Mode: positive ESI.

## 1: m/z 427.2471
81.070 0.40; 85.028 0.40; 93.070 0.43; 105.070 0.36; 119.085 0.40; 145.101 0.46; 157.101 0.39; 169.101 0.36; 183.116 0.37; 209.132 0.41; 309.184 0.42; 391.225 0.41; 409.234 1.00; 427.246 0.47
Composition C26H35O5+; not identified further. Confidence 1.00. Retention time: 246 s.
Fragment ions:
81.070 C6H9+
85.028 C4H5O2+
93.070 C7H9+
105.070 C8H9+
119.085 C9H11+
145.101 C11H13+
157.101 C12H13+
169.101 C13H13+
183.116 C14H15+
209.132 C16H17+
309.184 C21H25O2+
427.246 C26H35O5+ precursor

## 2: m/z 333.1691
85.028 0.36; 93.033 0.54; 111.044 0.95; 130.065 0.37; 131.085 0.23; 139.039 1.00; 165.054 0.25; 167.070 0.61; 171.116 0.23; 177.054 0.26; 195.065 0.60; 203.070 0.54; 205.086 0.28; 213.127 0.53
Ion formula probably C19H25O5+. Confidence 0.84. Retention time: 249 s.
Fragment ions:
85.028 C4H5O2+
93.033 C6H5O+
111.044 C6H7O2+
131.085 C10H11+
139.039 C7H7O3+
165.054 C9H9O3+
167.070 C9H11O3+
171.116 C13H15+
177.054 C10H9O3+
195.065 C10H11O4+
203.070 C12H11O3+
205.086 C12H13O3+
213.127 C15H17O+

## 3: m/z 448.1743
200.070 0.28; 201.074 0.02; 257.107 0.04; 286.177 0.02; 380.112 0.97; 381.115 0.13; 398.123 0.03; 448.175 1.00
Ion formula probably C26H26NO6+. This ion alone may not settle the call. Confidence 0.51. Retention time: 257 s.
Fragment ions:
200.070 C12H10NO2+
380.112 C21H18NO6+
448.175 C26H26NO6+ precursor

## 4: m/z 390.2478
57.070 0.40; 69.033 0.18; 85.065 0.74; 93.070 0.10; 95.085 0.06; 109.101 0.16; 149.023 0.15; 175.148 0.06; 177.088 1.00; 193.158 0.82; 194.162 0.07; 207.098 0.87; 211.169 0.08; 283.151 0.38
Low-mass fragments fit 109.101 C8H13+, 95.085 C7H11+, 93.070 C7H9+, 85.065 C5H9O+, 69.033 C4H5O+, 57.070 C4H9+. Retention time: 260 s.

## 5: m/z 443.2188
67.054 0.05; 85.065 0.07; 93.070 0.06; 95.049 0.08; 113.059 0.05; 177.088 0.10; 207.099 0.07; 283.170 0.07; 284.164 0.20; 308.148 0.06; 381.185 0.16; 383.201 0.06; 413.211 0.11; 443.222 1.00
Low-mass fragments fit 113.059 C6H9O2+, 95.049 C6H7O+, 93.070 C7H9+, 85.065 C5H9O+, 67.054 C5H7+. Retention time: 271 s.

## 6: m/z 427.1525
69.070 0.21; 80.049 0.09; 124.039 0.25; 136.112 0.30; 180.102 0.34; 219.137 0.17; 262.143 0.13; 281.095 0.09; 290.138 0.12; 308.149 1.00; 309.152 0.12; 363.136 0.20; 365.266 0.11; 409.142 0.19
Mass differences fit H2O to 409.142, CH2O2 + H2O to 363.136. Candidate ion formulas, none certain: C19H27N2O7S+ 0.84. If right, neutral C19H26N2O7S, [M+H]+. Under C19H27N2O7S+: fragments: 409.142 C19H25N2O6S+, 363.136 C18H23N2O4S+, 308.149 C16H22NO5+, 290.138 C16H20NO4+, 281.095 C13H17N2O3S+, 262.143 C15H20NO3+, 219.137 C14H19O2+, 180.102 C10H14NO2+, 136.112 C9H14N+, 124.039 C6H6NO2+, 80.049 C5H6N+, 69.070 C5H9+. Retention time: 273 s.

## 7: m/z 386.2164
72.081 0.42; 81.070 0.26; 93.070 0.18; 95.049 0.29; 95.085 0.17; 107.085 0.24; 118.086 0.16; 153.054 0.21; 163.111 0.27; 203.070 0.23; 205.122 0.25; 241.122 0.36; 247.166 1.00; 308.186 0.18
Ion C19H32NO7+, likely [M+H]+ of C19H31NO7; structure open. Confidence 0.79. Retention time: 275 s.
Fragment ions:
72.081 C4H10N+
81.070 C6H9+
93.070 C7H9+
95.049 C6H7O+
95.085 C7H11+
107.085 C8H11+
118.086 C5H12NO2+
153.054 C8H9O3+
163.111 C11H15O+
203.070 C12H11O3+
205.122 C13H17O2+
241.122 C16H17O2+
308.186 C17H26NO4+

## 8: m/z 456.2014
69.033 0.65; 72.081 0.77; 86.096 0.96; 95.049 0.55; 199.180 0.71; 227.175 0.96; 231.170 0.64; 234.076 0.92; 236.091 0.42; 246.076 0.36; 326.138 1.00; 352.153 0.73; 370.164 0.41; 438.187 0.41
Ion formula probably C25H30NO7+. Confidence 0.65. Retention time: 276 s.
Fragment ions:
69.033 C4H5O+
72.081 C4H10N+
86.096 C5H12N+
95.049 C6H7O+
234.076 C12H12NO4+
236.091 C12H14NO4+
246.076 C13H12NO4+
326.138 C19H20NO4+
352.153 C21H22NO4+
370.164 C21H24NO5+

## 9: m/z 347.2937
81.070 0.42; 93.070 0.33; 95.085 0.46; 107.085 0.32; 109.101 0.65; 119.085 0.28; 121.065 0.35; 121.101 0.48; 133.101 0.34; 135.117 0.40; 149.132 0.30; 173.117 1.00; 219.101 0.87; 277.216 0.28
Ion formula probably C23H39O2+. Confidence 0.87. Retention time: 277 s.
Fragment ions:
81.070 C6H9+
93.070 C7H9+
95.085 C7H11+
107.085 C8H11+
109.101 C8H13+
119.085 C9H11+
121.065 C8H9O+
133.101 C10H13+
135.117 C10H15+
149.132 C11H17+
277.216 C18H29O2+
Chance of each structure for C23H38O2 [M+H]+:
Rosterolone, CCCC1(O)CCC2C3CCC4CC(=O)CC(C)C4(C)C3CCC21C (0.05)
CCCC1(O)CCC2C3CCC4CC5(CCC4(C)C3CCC21C)CO5 (0.03)
COC1CCCC23CCC4C(CCC5CC(O)CCC54C)C2CCC13 (0.03)
something else (0.89)

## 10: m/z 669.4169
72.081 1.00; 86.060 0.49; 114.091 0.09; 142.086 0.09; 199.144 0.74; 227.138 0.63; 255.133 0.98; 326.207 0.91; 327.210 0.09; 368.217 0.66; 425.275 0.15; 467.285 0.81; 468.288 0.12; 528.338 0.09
Low-mass fragments fit 142.086 C7H12NO2+, 114.091 C6H12NO+, 86.060 C4H8NO+, 72.081 C4H10N+. Retention time: 280 s.

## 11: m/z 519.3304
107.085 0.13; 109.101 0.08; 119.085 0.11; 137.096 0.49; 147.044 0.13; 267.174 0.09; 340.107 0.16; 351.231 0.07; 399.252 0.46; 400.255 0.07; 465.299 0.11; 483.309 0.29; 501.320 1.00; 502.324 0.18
Ion C30H47O7+, likely [M+H]+ of C30H46O7; structure open. Confidence 0.76. Retention time: 285 s.
Fragment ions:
107.085 C8H11+
109.101 C8H13+
119.085 C9H11+
137.096 C9H13O+
147.044 C9H7O2+
267.174 C19H23O+
399.252 C25H35O4+
465.299 C30H41O4+
483.309 C30H43O5+
501.320 C30H45O6+

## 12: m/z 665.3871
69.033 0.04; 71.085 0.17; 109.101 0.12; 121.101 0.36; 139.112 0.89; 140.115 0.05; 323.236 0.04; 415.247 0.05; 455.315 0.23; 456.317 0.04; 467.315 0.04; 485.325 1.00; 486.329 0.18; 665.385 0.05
Ion C36H57O11+, likely [M+H]+ of C36H56O11; structure open. Confidence 0.81. Retention time: 286 s.
Fragment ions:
71.085 C5H11+
109.101 C8H13+
139.112 C9H15O+
415.247 C25H35O5+
455.315 C29H43O4+
485.325 C30H45O5+
665.385 C36H57O11+ precursor

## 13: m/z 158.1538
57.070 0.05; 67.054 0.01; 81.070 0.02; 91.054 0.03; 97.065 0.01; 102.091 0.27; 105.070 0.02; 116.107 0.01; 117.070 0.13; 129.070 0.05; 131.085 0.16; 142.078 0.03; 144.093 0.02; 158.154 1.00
Composition C9H20NO+; not identified further. A better scan would help confirm this. Retention time: 289 s.

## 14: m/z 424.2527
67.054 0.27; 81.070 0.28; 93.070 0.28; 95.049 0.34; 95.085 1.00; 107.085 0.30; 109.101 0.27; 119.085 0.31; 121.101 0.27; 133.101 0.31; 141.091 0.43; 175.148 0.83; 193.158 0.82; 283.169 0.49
Candidate ion formulas, none certain: C19H38NO9+ 0.81. If right, neutral C19H34O9, [M+NH4]+. Under C19H38NO9+: assigned ions: 193.158 C13H21O+, 175.148 C13H19+, 141.091 C8H13O2+, 133.101 C10H13+, 119.085 C9H11+, 109.101 C8H13+, 107.085 C8H11+, 95.085 C7H11+, 95.049 C6H7O+, 93.070 C7H9+, 81.070 C6H9+, 67.054 C5H7+. Retention time: 290 s.

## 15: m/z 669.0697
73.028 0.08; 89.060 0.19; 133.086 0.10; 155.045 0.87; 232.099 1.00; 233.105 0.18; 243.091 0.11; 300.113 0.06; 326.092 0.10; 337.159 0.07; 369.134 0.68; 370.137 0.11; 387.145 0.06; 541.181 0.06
Low-mass fragments fit 155.045 C6H7N2O3+, 133.086 C6H13O3+, 89.060 C4H9O2+, 73.028 C3H5O2+. Retention time: 297 s.

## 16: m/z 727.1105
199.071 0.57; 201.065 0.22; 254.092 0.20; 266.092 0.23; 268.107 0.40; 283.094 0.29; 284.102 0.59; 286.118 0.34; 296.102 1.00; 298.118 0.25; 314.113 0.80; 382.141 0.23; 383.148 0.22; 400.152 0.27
No annotation. Retention time: 306 s.

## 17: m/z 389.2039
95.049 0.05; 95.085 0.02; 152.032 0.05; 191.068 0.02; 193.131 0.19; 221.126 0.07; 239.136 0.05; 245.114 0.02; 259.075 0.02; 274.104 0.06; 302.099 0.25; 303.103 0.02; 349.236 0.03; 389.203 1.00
Ion C19H30N2NaO5+, likely [M+Na]+ of C19H30N2O5; structure open. Confidence 0.85. Retention time: 307 s.
Fragment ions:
95.049 C6H7O+
95.085 C7H11+
152.032 C5H7NNaO3+
191.068 C9H12NaO3+
193.131 C9H18N2NaO+
221.126 C10H18N2NaO2+
239.136 C10H20N2NaO3+
274.104 C13H17NNaO4+
302.099 C14H17NNaO5+
389.203 C19H30N2NaO5+ precursor

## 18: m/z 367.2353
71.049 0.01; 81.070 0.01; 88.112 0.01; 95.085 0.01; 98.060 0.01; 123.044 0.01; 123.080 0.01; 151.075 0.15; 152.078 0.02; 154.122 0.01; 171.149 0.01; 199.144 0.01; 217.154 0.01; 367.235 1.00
Ion C21H32N2NaO2+, likely [M+Na]+ of C21H32N2O2; structure open. This ion alone may not settle the call. Confidence 0.70. Retention time: 314 s.
Fragment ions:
81.070 C6H9+
88.112 C5H14N+
95.085 C7H11+
98.060 C5H8NO+
123.080 C8H11O+
151.075 C9H11O2+
154.122 C9H16NO+
171.149 C9H19N2O+
367.235 C21H32N2NaO2+ precursor

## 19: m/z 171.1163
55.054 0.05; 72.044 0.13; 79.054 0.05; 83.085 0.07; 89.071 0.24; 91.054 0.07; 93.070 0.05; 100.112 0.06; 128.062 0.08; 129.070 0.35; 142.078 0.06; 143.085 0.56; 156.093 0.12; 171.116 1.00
Ion formula probably C13H15+. Confidence 0.84. Retention time: 318 s.
Fragment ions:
55.054 C4H7+
79.054 C6H7+
83.085 C6H11+
91.054 C7H7+
93.070 C7H9+
128.062 C10H8+•
129.070 C10H9+
142.078 C11H10+•
143.085 C11H11+
156.093 C12H12+•
171.116 C13H15+ precursor

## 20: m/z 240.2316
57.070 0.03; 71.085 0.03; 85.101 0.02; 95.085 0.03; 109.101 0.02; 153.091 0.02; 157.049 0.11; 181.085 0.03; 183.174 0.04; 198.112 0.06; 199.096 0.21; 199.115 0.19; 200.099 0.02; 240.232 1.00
Ion formula probably C15H30NO+. The call may need more than this one scan. Retention time: 318 s.

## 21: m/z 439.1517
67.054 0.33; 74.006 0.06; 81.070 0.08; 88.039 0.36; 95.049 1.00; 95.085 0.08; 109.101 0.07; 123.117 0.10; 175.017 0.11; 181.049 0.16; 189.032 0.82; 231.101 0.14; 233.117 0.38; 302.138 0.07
Low-mass fragments fit 123.117 C9H15+, 109.101 C8H13+, 95.085 C7H11+, 95.049 C6H7O+, 88.039 C3H6NO2+, 81.070 C6H9+, 67.054 C5H7+. Candidate ion formulas, none certain: C20H27N2O7S+ 0.25. Retention time: 319 s.

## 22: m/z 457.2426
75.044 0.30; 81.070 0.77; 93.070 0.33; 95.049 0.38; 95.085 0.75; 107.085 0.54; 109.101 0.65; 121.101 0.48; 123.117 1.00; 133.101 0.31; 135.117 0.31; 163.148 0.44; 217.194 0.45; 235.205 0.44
Ion formula probably C23H37O9+. Confidence 0.78. Retention time: 320 s.
Fragment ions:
75.044 C3H7O2+
81.070 C6H9+
93.070 C7H9+
95.049 C6H7O+
95.085 C7H11+
107.085 C8H11+
109.101 C8H13+
123.117 C9H15+
133.101 C10H13+
135.117 C10H15+
163.148 C12H19+
217.194 C16H25+
235.205 C16H27O+

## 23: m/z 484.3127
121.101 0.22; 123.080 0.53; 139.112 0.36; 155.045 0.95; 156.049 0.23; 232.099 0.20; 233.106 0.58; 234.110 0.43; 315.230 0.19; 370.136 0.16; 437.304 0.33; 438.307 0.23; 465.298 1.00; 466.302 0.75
Mass differences fit H2O to 466.302, CH2O2 to 438.307. Low-mass fragments fit 155.045 C6H7N2O3+, 139.112 C9H15O+, 123.080 C8H11O+. Retention time: 322 s.

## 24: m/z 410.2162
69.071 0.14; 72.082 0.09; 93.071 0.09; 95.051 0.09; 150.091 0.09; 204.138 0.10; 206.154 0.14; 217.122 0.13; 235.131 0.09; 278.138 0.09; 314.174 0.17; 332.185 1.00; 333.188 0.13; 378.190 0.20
Ion C21H32NO7+, likely [M+H]+ of C21H31NO7; structure open. Confidence 0.85. Retention time: 325 s.
Fragment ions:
150.091 C9H12NO+
204.138 C13H18NO+
206.154 C13H20NO+
217.122 C14H17O2+
278.138 C15H20NO4+
314.174 C19H24NO3+
332.185 C19H26NO4+
378.190 C20H28NO6+

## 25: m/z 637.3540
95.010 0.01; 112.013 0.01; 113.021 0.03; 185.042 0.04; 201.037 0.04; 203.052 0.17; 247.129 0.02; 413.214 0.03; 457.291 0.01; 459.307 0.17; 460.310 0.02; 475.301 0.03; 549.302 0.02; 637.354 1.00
Ion C32H54NaO11+, likely [M+Na]+ of C32H54O11; structure open. Confidence 0.88. Retention time: 326 s.
Fragment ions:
95.010 C3H4NaO2+
113.021 C3H6NaO3+
185.042 C6H10NaO5+
201.037 C6H10NaO6+
203.052 C6H12NaO6+
247.129 C13H20NaO3+
413.214 C19H34NaO8+
457.291 C26H42NaO5+
459.307 C26H44NaO5+
475.301 C26H44NaO6+
549.302 C28H46NaO9+
637.354 C32H54NaO11+ precursor

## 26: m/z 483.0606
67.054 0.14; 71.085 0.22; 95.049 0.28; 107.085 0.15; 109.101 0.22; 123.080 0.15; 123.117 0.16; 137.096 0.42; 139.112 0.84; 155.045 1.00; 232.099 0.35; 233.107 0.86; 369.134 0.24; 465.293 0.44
Ion C22H19N4O3S3+, likely [M+H]+ of C22H18N4O3S3; structure open. Class: Indoles and derivatives. Confidence 0.90. Retention time: 326 s.
Fragment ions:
67.054 C5H7+
95.049 C6H7O+
107.085 C8H11+
123.080 C8H11O+
155.045 C6H7N2O3+

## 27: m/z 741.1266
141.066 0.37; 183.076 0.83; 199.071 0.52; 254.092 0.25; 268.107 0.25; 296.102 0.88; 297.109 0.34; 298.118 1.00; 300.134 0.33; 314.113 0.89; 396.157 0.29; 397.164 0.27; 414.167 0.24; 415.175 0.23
Low-mass fragments fit 141.066 C6H9N2O2+. Retention time: 327 s.

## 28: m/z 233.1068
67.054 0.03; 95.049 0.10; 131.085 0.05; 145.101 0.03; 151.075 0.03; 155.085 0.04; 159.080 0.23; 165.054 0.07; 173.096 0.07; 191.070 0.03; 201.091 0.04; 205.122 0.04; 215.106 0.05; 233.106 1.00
Low-mass fragments fit 95.049 C6H7O+, 67.054 C5H7+. Retention time: 327 s.

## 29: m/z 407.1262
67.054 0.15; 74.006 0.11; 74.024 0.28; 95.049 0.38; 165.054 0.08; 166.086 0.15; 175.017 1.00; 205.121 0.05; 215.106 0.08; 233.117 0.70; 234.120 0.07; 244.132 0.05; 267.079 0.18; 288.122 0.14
Candidate ion formulas, none certain: C19H23N2O6S+ 0.77. If right, neutral C19H22N2O6S, [M+H]+. Under C19H23N2O6S+: peaks explained: 288.122 C16H18NO4+, 267.079 C12H15N2O3S+, 244.132 C15H18NO2+, 233.117 C14H17O3+, 215.106 C14H15O2+, 205.121 C13H17O2+, 166.086 C9H12NO2+, 165.054 C9H9O3+, 95.049 C6H7O+, 74.024 C2H4NO2+, 74.006 C2H4NS+, 67.054 C5H7+. Retention time: 329 s.

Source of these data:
Species: Alternaria
Instrument: Q Exactive
Extract: ethyl acetate
Method: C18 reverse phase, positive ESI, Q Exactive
Material: fungal culture extract
Time: 3 weeks
Dataset: Chemical and Genetic Fungal Diversity
Tags: LCMS, ALTERNARIA
Repository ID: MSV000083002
